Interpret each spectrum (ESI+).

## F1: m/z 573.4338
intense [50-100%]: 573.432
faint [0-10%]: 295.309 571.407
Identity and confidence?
Ion formula probably C30H62NaO8+. This scan alone may not settle the call. RT = 629 s

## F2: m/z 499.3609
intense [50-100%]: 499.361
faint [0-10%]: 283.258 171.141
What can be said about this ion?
Ion formula probably C26H52NaO7+. This scan alone may not settle the call. RT = 621 s

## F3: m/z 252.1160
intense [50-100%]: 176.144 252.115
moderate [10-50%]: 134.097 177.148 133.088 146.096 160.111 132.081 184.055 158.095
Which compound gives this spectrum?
Neutral losses: C5H8 to 184.055. Formula candidates: C12H18N3OS+ 0.23. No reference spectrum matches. RT = 852 s

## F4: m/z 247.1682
intense [50-100%]: 124.088 [C6H10N3+]
moderate [10-50%]: 148.088 [C8H10N3+ (loss of C4H9N3)] 165.115 [C8H13N4+ (loss of C4H6N2)]
faint [0-10%]: 107.061 [C6H7N2+] 125.090 189.113 [C10H13N4+ (loss of C2H6N2)]
What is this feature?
Ion formula probably C12H19N6+. (p = 0.74). RT = 855 s

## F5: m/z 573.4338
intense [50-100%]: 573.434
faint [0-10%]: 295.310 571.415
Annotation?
Ion formula probably C30H62NaO8+. This scan alone may not settle the call. RT = 626 s

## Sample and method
Study organism: Homo sapiens
Mass spectrometer: maXis
Preparation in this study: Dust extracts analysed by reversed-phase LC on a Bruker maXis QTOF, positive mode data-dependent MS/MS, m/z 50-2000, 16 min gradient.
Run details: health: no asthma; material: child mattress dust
Title: Mattress Dust
Accession: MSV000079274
